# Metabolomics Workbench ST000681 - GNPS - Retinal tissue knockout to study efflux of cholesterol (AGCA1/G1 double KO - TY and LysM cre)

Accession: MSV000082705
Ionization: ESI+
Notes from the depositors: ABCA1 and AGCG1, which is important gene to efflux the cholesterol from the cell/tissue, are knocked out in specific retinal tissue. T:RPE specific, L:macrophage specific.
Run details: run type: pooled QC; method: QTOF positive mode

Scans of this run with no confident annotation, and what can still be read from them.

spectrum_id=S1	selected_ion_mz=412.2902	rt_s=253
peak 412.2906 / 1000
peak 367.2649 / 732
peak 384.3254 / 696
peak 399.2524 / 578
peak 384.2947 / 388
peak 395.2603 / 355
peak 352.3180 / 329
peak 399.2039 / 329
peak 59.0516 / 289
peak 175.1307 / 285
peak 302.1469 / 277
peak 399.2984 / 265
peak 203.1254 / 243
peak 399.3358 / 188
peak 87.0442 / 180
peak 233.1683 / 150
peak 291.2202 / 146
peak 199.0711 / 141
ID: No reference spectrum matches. Formula: undetermined. Mass differences fit CO to 384.2947. By mass alone: 87.0442 C4H7O2+.

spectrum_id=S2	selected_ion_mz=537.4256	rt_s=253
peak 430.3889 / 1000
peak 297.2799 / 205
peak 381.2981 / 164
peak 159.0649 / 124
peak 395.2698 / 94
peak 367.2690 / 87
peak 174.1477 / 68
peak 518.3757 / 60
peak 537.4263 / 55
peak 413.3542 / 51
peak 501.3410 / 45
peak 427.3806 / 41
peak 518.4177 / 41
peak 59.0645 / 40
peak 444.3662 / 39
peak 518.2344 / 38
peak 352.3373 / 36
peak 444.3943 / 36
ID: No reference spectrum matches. Candidate ion formulas, none certain: C31H57N2O5+ 0.22.

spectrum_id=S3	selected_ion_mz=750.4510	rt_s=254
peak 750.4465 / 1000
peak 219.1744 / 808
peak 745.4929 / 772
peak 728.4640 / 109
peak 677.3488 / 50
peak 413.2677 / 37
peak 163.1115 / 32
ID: Ion formula probably C44H61N3NaO6+.

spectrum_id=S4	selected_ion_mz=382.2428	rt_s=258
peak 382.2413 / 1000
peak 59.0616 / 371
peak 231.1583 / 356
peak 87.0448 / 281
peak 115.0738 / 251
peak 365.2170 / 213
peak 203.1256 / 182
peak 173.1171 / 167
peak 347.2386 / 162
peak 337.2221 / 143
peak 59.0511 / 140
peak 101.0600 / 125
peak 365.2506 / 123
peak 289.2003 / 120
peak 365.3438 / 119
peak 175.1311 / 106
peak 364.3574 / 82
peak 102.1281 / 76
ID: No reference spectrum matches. Formula: undetermined. Mass differences fit NH3 to 365.2170, CH3NO to 337.2221. By mass alone: 173.1171 C9H17O3+, 102.1281 C6H16N+, 101.0600 C5H9O2+, 87.0448 C4H7O2+.

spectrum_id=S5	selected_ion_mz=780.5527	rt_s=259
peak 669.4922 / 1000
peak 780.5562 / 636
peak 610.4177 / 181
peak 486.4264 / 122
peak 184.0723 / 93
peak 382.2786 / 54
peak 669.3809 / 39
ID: Ion formula probably C44H79NO8P+.

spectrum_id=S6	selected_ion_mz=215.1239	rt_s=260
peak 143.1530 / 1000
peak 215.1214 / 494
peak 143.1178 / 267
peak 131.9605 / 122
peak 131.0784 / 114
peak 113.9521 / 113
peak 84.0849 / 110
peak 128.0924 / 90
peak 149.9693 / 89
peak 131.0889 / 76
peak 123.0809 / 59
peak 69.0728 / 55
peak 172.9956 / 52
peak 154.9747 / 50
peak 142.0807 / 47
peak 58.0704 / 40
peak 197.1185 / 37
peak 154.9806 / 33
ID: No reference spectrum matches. Formula: undetermined.

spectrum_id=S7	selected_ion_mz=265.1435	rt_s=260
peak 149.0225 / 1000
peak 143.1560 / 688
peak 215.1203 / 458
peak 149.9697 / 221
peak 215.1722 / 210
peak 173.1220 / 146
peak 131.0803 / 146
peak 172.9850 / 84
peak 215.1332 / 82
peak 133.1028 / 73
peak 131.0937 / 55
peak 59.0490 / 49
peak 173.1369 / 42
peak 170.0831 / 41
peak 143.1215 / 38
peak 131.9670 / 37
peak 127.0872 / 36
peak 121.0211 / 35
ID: Ion formula probably C15H21O4+. Some main peaks are unassigned, so the spectrum may be mixed.

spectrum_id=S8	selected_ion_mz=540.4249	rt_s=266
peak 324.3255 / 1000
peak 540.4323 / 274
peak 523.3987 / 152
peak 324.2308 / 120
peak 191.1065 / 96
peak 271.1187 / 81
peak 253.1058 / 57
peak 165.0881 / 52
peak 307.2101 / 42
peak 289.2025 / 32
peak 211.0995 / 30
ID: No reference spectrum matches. Candidate ion formulas, none certain: C31H58NO6+ 0.69. The first would be C31H54O6 as [M+NH4]+. If C31H58NO6+: assigned ions: 523.3987 C31H55O6+, 324.3255 C21H42NO+, 307.2101 C15H31O6+, 271.1187 C13H19O6+, 253.1058 C13H17O5+, 191.1065 C12H15O2+. Mass differences fit NH3 to 523.3987.

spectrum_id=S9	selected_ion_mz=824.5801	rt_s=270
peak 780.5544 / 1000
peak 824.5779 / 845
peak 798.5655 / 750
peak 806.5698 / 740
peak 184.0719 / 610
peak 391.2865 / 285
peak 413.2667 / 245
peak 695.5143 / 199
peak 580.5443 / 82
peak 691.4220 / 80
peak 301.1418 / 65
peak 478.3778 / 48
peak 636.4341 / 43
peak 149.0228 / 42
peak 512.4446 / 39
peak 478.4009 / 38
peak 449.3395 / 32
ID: C46H83NO9P+; most likely C46H82NO9P as [M+H]+. No structure assigned. Class: Glycerophospholipids.
Peak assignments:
149.0228: C8H5O3+
184.0719: C9H12O4+•
391.2865: C27H37NO+•
580.5443: C40H70NO+
695.5143: C44H72O4P+
780.5544: C44H79NO8P+ (loss of C2H4O)
798.5655: C44H81NO9P+ (loss of C2H2)
806.5698: C46H81NO8P+ (loss of H2O)
824.5779: C46H83NO9P+ (precursor)

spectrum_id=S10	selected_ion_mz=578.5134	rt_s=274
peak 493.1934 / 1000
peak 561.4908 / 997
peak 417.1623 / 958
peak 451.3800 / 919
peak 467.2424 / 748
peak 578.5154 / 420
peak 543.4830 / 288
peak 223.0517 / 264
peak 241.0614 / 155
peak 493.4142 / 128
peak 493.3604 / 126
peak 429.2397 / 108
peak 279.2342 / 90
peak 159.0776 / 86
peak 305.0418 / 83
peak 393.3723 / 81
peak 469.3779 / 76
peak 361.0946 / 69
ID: Ion formula probably C36H68NO4+. A better scan would help confirm this. Some main peaks are unassigned, so the spectrum may be mixed.

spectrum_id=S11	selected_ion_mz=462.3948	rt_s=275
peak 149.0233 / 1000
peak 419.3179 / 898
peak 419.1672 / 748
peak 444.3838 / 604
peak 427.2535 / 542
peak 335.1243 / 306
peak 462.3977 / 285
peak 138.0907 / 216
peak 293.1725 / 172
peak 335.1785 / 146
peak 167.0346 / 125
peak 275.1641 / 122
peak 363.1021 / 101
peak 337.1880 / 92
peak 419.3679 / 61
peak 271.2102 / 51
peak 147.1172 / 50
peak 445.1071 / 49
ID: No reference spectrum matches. Formula: undetermined. Mass differences fit H2O to 444.3838. By mass alone: 147.1172 C11H15+.

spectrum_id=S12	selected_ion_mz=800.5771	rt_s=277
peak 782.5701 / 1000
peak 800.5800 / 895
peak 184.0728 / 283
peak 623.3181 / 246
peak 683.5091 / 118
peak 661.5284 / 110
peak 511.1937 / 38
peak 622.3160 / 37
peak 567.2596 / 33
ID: A weak lead: PC 36:3;O, C44H82NO9P, [M+H]+.
Peak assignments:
184.0728: C5H15NO4P+
661.5284: C41H74O4P+
782.5701: C44H81NO8P+ (loss of H2O)
800.5800: C44H83NO9P+ (precursor)

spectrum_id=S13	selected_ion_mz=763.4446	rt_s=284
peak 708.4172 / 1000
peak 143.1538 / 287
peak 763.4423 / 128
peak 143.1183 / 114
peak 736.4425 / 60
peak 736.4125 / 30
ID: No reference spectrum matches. Formula: undetermined. By mass alone: 143.1538 C8H19N2+, 143.1183 C7H15N2O+.

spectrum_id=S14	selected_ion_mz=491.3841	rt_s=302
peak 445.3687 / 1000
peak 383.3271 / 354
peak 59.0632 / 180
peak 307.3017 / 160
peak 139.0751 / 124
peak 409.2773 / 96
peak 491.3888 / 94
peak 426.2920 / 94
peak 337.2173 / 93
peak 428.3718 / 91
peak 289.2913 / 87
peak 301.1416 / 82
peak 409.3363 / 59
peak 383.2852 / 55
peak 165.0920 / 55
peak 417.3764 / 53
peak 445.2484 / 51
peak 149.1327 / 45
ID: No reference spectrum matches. Candidate ion formulas, none certain: C29H51N2O4+ 0.22.

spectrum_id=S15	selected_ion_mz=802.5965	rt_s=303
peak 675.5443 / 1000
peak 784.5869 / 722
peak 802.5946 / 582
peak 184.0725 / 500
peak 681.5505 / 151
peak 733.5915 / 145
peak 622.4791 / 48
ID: A weak lead: PC 36:2;O, C44H84NO9P, [M+H]+.
Peak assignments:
184.0725: C5H15NO4P+
622.4791: C33H69NO7P+
675.5443: C42H76O4P+
784.5869: C44H83NO8P+ (loss of H2O)
802.5946: C44H85NO9P+ (precursor)

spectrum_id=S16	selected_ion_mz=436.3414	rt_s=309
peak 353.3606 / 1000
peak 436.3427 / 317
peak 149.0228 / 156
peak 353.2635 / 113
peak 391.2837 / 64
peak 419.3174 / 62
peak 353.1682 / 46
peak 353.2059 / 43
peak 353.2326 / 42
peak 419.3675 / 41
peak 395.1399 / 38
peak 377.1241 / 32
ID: Ion formula probably C26H46NO4+. Some main peaks are unassigned, so the spectrum may be mixed.

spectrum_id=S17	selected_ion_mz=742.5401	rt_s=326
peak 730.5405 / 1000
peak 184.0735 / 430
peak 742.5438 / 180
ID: Ion formula probably C41H77NO8P+.
Peak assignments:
184.0735: C5H15NO4P+
742.5438: C41H77NO8P+ (precursor)

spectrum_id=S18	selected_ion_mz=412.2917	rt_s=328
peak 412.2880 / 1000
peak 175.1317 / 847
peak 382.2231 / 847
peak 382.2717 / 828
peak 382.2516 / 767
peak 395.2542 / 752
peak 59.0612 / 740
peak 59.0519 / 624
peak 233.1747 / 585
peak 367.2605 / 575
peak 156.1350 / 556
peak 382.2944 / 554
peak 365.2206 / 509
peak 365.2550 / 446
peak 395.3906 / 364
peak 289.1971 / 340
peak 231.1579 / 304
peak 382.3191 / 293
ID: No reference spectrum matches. Formula: undetermined. By mass alone: 59.0612 C2H7N2+.

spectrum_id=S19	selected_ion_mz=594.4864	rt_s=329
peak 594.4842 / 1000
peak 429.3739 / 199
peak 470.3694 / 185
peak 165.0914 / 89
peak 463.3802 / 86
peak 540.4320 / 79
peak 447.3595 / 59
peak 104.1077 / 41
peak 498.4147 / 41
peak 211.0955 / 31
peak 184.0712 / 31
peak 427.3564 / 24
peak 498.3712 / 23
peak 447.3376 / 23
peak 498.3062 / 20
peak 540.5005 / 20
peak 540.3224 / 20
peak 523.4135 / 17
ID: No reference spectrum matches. Formula: undetermined. By mass alone: 165.0914 C10H13O2+, 104.1077 C5H14NO+. Commonly read as 104.1077 (choline), though other structures fit.

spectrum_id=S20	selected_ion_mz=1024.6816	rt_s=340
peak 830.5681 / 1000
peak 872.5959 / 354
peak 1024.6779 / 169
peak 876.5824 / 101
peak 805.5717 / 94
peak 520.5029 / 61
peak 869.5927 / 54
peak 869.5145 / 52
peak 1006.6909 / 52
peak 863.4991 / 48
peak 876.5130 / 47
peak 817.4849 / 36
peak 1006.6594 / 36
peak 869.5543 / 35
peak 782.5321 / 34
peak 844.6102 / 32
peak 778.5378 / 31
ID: Ion formula probably C52H98NO18+. A better scan would help confirm this.

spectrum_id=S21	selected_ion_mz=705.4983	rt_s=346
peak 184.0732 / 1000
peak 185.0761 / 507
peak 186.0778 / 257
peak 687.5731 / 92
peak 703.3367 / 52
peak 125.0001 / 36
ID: Likely the lipid SM 35:7;O2 (C40H69N2O6P, [M+H]+).
Peak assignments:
184.0732: C5H15NO4P+

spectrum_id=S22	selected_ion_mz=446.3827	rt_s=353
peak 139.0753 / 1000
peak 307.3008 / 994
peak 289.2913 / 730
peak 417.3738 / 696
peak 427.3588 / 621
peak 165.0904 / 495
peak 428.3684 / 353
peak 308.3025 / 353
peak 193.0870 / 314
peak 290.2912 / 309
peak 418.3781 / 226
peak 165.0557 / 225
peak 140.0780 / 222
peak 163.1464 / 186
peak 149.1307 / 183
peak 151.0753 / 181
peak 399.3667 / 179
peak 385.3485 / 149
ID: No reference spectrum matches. Formula: undetermined.

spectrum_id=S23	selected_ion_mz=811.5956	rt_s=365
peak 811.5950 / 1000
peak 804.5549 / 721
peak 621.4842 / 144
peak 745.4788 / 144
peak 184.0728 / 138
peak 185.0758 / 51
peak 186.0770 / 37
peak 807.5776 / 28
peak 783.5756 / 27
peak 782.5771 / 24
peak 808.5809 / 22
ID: Ion formula probably C45H84N2O8P+. Another ion of the same compound would help confirm this.

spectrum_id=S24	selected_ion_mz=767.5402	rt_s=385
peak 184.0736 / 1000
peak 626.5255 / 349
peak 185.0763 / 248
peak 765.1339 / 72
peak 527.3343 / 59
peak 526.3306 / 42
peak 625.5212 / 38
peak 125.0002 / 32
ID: The ion is C43H77NO8P+. Class: Glycerophospholipids. The selected precursor is its M+1 isotope peak.

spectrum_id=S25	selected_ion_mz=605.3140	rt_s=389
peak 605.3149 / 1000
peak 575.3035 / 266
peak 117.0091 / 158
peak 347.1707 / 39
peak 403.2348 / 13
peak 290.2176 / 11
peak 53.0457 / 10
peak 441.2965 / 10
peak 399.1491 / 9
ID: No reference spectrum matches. Formula: undetermined. Mass differences fit CH2O to 575.3035.
